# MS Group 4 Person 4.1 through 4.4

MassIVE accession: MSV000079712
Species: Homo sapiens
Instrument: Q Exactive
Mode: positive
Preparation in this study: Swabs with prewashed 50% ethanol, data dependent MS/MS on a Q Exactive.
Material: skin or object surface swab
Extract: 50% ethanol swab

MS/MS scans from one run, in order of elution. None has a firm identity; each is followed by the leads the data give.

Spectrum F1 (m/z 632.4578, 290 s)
vs >50% at m/z 89.060 [C4H9O2+]	133.086.
s 15-50% at m/z 177.112.
m 4-15% at m/z 87.045 [C4H7O2+]	230.248 [C14H32NO+]	201.185 [C12H25O2+]	117.091 [C6H13O2+]	227.127 [C12H19O4+]	189.112 [C9H17O4+]	125.096 [C8H13O+]	245.211 [C14H29O3+]	90.063	97.102 [C7H13+]	157.159 [C10H21O+].
w <4% at m/z 615.432	113.133	134.089	221.138.
ID: [M+NH4]+ of C30H62O12; a weak lead is CCCCCCCCOCCOCCOCCOCCOCCOCCOCCOCCOCCOCCOCCO or something close to it. Estimated probability 0.51.
Ranked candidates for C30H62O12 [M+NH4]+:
CCCCCCCCOCCOCCOCCOCCOCCOCCOCCOCCOCCOCCOCCO (0.37)
not listed (0.63)

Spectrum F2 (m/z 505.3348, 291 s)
vs >50% at m/z 505.335 [precursor].
m 4-15% at m/z 230.248	89.060 [C4H9O2+]	317.172.
w <4% at m/z 133.086	231.251	125.096 [C8H13O+]	227.131	95.086 [C7H11+]	83.086 [C6H11+]	107.087	301.164 [C13H26NaO6+]	97.101 [C7H13+]	109.101 [C8H13+]	87.045 [C4H7O2+]	189.114	213.112 [C11H17O4+]	318.176.
ID: Ion C24H50NaO9+, likely [M+Na]+ of C24H50O9; structure open. This ion alone may not settle the call. Estimated probability 0.93.

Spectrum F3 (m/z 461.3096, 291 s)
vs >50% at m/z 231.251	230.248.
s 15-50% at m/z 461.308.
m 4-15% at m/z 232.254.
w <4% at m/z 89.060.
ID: The ion is C22H46NaO8+. This ion alone may not settle the call. Some main peaks are unassigned, so the spectrum may be mixed.

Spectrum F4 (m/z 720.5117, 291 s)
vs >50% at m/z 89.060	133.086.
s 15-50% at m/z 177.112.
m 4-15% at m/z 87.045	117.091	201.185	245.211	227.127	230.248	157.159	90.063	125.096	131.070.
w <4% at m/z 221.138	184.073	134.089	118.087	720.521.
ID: Fragments with one fitting formula: 89.060 C4H9O2+, 87.045 C4H7O2+.

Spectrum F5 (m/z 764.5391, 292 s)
vs >50% at m/z 89.060 [C4H9O2+]	133.086.
s 15-50% at m/z 177.112	87.045 [C4H7O2+].
m 4-15% at m/z 230.248 [C14H32NO+]	117.091 [C6H13O2+]	227.128 [C12H19O4+]	201.185 [C12H25O2+]	125.098	245.211 [C14H29O3+]	189.112 [C9H17O4+]	97.102 [C7H13+].
w <4% at m/z 157.159	131.070	90.064	184.076	175.097	221.138.
ID: Ion C36H78NO15+, likely [M+NH4]+ of C36H74O15; structure open. Estimated probability 0.75.
Ranked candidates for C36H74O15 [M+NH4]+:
CCCCCCCCOCCOCCOCCOCCOCCOCCOCCOCCOCCOCCOCCOCCOCCOCCO (0.29)
not listed (0.71)

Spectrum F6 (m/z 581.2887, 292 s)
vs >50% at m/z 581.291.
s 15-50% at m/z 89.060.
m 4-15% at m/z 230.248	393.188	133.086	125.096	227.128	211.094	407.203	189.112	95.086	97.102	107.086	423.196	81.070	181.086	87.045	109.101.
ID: Fragments with one fitting formula: 109.101 C8H13+, 107.086 C8H11+, 97.102 C7H13+, 95.086 C7H11+, 89.060 C4H9O2+, 87.045 C4H7O2+, 81.070 C6H9+.

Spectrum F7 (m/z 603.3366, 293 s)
vs >50% at m/z 227.128 [C12H19O4+]	125.096 [C8H13O+]	189.112 [C9H17O4+]	415.232 [C21H35O8+].
s 15-50% at m/z 397.222 [C21H33O7+]	97.102 [C7H13+]	153.091 [C9H13O2+]	171.101 [C9H15O3+]	567.316 [C30H47O10+].
m 4-15% at m/z 228.131	416.236	398.225	245.138 [C12H21O5+]	585.326 [C30H49O11+]	83.086 [C6H11+]	107.086 [C8H11+]	379.211 [C21H31O6+]	549.305 [C30H45O9+].
ID: Best ion formula, uncertain: C30H51O12+.

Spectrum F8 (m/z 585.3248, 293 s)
vs >50% at m/z 189.112 [C9H17O4+]	125.096 [C8H13O+]	227.128 [C12H19O4+]	97.102 [C7H13+]	397.222 [C21H33O7+]	153.091 [C9H13O2+].
s 15-50% at m/z 585.325 [precursor]	171.101 [C9H15O3+]	379.211 [C21H31O6+]	107.086 [C8H11+]	245.138 [C12H21O5+]	567.316 [C30H47O10+]	83.086 [C6H11+]	87.045 [C4H7O2+]	398.223.
m 4-15% at m/z 228.131	549.305 [C30H45O9+]	135.080 [C9H11O+].
ID: Best ion formula, uncertain: C30H49O11+.

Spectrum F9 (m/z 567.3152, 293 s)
vs >50% at m/z 153.091 [C9H13O2+].
s 15-50% at m/z 125.096 [C8H13O+]	189.112 [C9H17O4+]	227.128 [C12H19O4+]	97.102 [C7H13+]	379.211 [C21H31O6+]	567.316 [precursor].
m 4-15% at m/z 549.305 [C30H45O9+]	305.175 [C18H25O4+]	107.086 [C8H11+]	154.094	89.060 [C4H9O2+]	397.222 [C21H33O7+]	83.086 [C6H11+]	79.055 [C6H7+]	380.214	171.101 [C9H15O3+]	163.075 [C10H11O2+].
ID: Best ion formula, uncertain: C30H47O10+. This ion alone may not settle the call. Estimated probability 0.63.

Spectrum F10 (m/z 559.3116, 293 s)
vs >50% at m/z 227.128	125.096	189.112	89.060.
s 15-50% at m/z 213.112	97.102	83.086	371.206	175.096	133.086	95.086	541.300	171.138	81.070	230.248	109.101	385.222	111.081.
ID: Losses from the precursor: H2O to 541.300. Candidate ion formulas, none certain: C28H47O11+ (93% of fragment height); C29H43N4O7+ (97% of fragment height). The first would be C28H46O11 as [M+H]+. Assuming C28H47O11+: fragments: 541.300 C28H45O10+, 385.222 C20H33O7+, 371.206 C19H31O7+, 227.128 C12H19O4+, 213.112 C11H17O4+, 189.112 C9H17O4+, 175.096 C8H15O4+, 171.138 C10H19O2+, 125.096 C8H13O+, 111.081 C7H11O+, 109.101 C8H13+, 97.102 C7H13+, 95.086 C7H11+, 89.060 C4H9O2+, 83.086 C6H11+, 81.070 C6H9+.

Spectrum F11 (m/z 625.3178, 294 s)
vs >50% at m/z 625.319 [precursor].
s 15-50% at m/z 437.214 [C21H34NaO8+]	211.094 [C9H16NaO4+].
m 4-15% at m/z 227.128 [C12H19O4+]	438.217	125.096 [C8H13O+]	189.112 [C9H17O4+]	97.102 [C7H13+].
w <4% at m/z 212.097	171.101 [C9H15O3+]	249.110 [C12H18NaO4+]	228.131	83.086	107.086	415.233	439.221	89.060	126.100.
ID: Best ion formula, uncertain: C30H50NaO12+.

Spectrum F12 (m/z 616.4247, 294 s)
vs >50% at m/z 185.153 [C11H21O2+].
m 4-15% at m/z 89.060 [C4H9O2+]	186.157	133.086	230.248 [C14H32NO+].
w <4% at m/z 177.112.
ID: [M+NH4]+ of C29H58O12; best candidate, uncertain: CCCCCCCCC(=O)OCCOCCOCCOCCOCCOCCOCCOCCOCCOCCO. Estimated probability 0.64.
Ranked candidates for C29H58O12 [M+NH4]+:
CCCCCCCCC(=O)OCCOCCOCCOCCOCCOCCOCCOCCOCCOCCO (0.64)
not listed (0.36)

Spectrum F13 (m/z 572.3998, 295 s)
vs >50% at m/z 185.153 [C11H21O2+].
m 4-15% at m/z 186.157	89.060 [C4H9O2+]	133.086	227.128 [C12H19O4+]	125.096 [C8H13O+].
w <4% at m/z 189.112	97.102	177.112	95.086	385.222.
ID: Likely CCCCCCCCC(=O)OCCOCCOCCOCCOCCOCCOCCOCCOCCO (C27H54O11, [M+NH4]+). Estimated probability 0.73.
Ranked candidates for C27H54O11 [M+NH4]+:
CCCCCCCCC(=O)OCCOCCOCCOCCOCCOCCOCCOCCOCCO (0.73)
not listed (0.27)

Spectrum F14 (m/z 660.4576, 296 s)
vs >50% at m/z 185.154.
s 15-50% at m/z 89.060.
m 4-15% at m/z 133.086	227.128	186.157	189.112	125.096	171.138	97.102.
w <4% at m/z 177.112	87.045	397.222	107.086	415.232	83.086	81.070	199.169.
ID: Fragments with one fitting formula: 89.060 C4H9O2+. Candidate ion formulas, none certain: C35H67NO8P+ (91% of fragment height).

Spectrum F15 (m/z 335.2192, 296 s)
vs >50% at m/z 335.219 [precursor].
m 4-15% at m/z 185.154 [C11H21O2+].
w <4% at m/z 81.070 [C6H9+]	294.242	95.086 [C7H11+]	89.060	109.101 [C8H13+]	271.205 [C17H28NaO+]	107.086 [C8H11+]	121.101 [C9H13+]	195.099 [C9H16NaO3+]	93.070 [C7H9+]	119.086 [C9H11+]	135.117 [C10H15+]	126.022	317.215	147.117 [C11H15+]	133.103.
ID: Ion C18H32NaO4+, likely [M+Na]+ of C18H32O4; structure open. A better scan would help confirm this. Estimated probability 0.74.

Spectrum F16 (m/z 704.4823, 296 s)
vs >50% at m/z 185.154 [C11H21O2+].
s 15-50% at m/z 89.060 [C4H9O2+]	133.086.
m 4-15% at m/z 186.157	171.138 [C10H19O2+]	184.073	87.045 [C4H7O2+]	199.169 [C12H23O2+]	177.112	227.128 [C12H19O4+].
w <4% at m/z 125.096	230.248	189.112	81.071	107.086	103.076	97.102	109.102.
ID: [M+NH4]+ of C33H66O14; best candidate, uncertain: CCCCCCCCC(=O)OCCOCCOCCOCCOCCOCCOCCOCCOCCOCCOCCOCCO. A better scan would help confirm this. Estimated probability 0.53.
Ranked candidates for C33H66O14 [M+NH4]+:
CCCCCCCCC(=O)OCCOCCOCCOCCOCCOCCOCCOCCOCCOCCOCCOCCO (0.53)
not listed (0.47)

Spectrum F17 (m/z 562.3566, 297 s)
vs >50% at m/z 125.096 [C8H13O+]	189.112 [C9H17O4+]	227.128 [C12H19O4+]	527.321 [C28H47O9+]	89.060 [C4H9O2+]	385.222 [C20H33O7+]	95.086 [C7H11+]	97.102 [C7H13+].
s 15-50% at m/z 109.101 [C8H13+]	369.227 [C20H33O6+]	83.086 [C6H11+]	133.086	175.097 [C8H15O4+]	355.211 [C19H31O6+]	213.112 [C11H17O4+]	528.324	107.086 [C8H11+]	111.081 [C7H11O+].
ID: Best ion formula, uncertain: C28H52NO10+.

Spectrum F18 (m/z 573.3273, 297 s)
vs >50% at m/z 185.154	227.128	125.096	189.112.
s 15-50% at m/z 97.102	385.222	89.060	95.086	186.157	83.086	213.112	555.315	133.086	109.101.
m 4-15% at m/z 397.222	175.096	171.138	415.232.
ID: Candidate ion formulas, none certain: C29H49O11+ (95% of fragment height). Assuming C29H49O11+: fragments: 555.315 C29H47O10+, 415.232 C21H35O8+, 397.222 C21H33O7+, 385.222 C20H33O7+, 227.128 C12H19O4+, 213.112 C11H17O4+, 189.112 C9H17O4+, 185.154 C11H21O2+, 175.096 C8H15O4+, 171.138 C10H19O2+, 125.096 C8H13O+, 109.101 C8H13+, 97.102 C7H13+, 95.086 C7H11+, 89.060 C4H9O2+, 83.086 C6H11+.

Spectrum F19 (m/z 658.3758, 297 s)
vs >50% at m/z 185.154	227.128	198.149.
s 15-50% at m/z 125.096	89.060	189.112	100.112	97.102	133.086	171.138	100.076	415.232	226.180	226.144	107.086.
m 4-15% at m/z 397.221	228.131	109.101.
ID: Fragments with one fitting formula: 109.101 C8H13+, 107.086 C8H11+, 100.112 C6H14N+, 100.076 C5H10NO+, 97.102 C7H13+, 89.060 C4H9O2+. Candidate ion formulas, none certain: C33H56NO12+ (93% of fragment height).

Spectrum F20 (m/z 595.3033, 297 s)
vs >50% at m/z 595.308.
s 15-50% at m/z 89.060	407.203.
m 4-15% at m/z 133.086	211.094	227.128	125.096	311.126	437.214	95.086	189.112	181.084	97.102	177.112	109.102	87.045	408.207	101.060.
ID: Fragments with one fitting formula: 109.102 C8H13+, 101.060 C5H9O2+, 97.102 C7H13+, 95.086 C7H11+, 89.060 C4H9O2+, 87.045 C4H7O2+.

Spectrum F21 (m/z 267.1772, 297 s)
vs >50% at m/z 267.177 [precursor].
m 4-15% at m/z 95.086 [C7H11+]	109.101 [C8H13+]	217.195 [C16H25+]	81.070 [C6H9+]	123.117 [C9H15+]	121.101 [C9H13+]	135.117 [C10H15+].
w <4% at m/z 149.132 [C11H17+]	107.086 [C8H11+]	77.007	137.132 [C10H17+]	163.148 [C12H19+]	83.086 [C6H11+]	93.070 [C7H9+]	147.117 [C11H15+]	97.102 [C7H13+]	161.132 [C12H17+].
ID: Best ion formula, uncertain: C16H27OS+. Estimated probability 0.82.

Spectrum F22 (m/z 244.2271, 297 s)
vs >50% at m/z 244.227 [precursor]	227.200 [C14H27O2+].
s 15-50% at m/z 95.086 [C7H11+]	226.216 [C14H28NO+]	85.102 [C6H13+]	109.101 [C8H13+].
m 4-15% at m/z 183.174 [C12H23O+]	228.204	81.070 [C6H9+]	83.086 [C6H11+]	97.102 [C7H13+]	123.117 [C9H15+].
w <4% at m/z 96.089	184.178	110.105	165.163.
ID: [M+H]+ of C14H29NO2; a weak lead is N-lauroylethanolamine, CCCCCCCCCCCC(=O)NCCO or something close to it. Estimated probability 0.52.
Ranked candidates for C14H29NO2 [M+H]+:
N-lauroylethanolamine, CCCCCCCCCCCC(=O)NCCO (0.52)
N-(3-hydroxypropyl)undecanamide, CCCCCCCCCCC(=O)NCCCO (0.11)
2-aminoethyl dodecanoate, CCCCCCCCCCCC(=O)OCCN (0.05)
not listed (0.32)

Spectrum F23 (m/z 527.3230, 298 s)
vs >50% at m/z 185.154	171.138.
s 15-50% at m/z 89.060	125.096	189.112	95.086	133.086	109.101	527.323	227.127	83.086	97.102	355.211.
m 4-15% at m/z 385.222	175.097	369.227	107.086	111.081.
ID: Fragments with one fitting formula: 109.101 C8H13+, 107.086 C8H11+, 97.102 C7H13+, 95.086 C7H11+, 89.060 C4H9O2+, 83.086 C6H11+. Candidate ion formulas, none certain: C28H47O9+ (100% of fragment height).

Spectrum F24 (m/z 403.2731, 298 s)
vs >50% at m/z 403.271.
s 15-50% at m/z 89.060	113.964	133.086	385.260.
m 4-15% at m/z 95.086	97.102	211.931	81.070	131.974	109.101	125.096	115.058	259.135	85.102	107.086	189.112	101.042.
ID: Fragments with one fitting formula: 109.101 C8H13+, 107.086 C8H11+, 97.102 C7H13+, 95.086 C7H11+, 89.060 C4H9O2+, 85.102 C6H13+, 81.070 C6H9+.

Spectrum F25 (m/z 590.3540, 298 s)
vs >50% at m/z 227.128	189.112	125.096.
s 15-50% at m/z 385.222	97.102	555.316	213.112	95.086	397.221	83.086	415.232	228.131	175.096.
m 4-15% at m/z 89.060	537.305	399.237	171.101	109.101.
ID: Losses from the precursor: H2O + NH3 to 555.316. Fragments with one fitting formula: 109.101 C8H13+, 97.102 C7H13+, 95.086 C7H11+, 89.060 C4H9O2+, 83.086 C6H11+. Candidate ion formulas, none certain: C29H52NO11+ (96% of fragment height).
